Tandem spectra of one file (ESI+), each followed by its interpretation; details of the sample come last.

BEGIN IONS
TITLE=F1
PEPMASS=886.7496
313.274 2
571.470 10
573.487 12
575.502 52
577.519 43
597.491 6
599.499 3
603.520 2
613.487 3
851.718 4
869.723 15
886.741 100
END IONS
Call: Mass differences fit NH3 to 869.723. No formula scored well. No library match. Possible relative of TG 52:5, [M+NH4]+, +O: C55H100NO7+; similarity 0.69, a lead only. Eluted at 587 s.

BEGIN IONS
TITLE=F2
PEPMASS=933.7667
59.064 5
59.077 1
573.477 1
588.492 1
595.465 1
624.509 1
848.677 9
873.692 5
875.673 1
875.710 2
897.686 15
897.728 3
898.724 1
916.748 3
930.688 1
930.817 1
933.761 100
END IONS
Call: Ion formula probably C59H101N2O6+. Another ion of the same compound would help confirm this. Eluted at 587 s.

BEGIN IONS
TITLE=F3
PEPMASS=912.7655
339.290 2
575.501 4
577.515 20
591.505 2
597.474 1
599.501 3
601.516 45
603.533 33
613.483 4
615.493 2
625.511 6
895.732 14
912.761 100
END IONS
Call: Ion formula probably C57H102NO7+. A better scan would help confirm this. Eluted at 590 s.

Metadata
Source: Homo sapiens
Study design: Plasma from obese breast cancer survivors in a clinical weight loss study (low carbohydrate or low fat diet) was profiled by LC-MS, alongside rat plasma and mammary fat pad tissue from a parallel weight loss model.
Sample: material: plasma; method: QTOF positive mode
Title: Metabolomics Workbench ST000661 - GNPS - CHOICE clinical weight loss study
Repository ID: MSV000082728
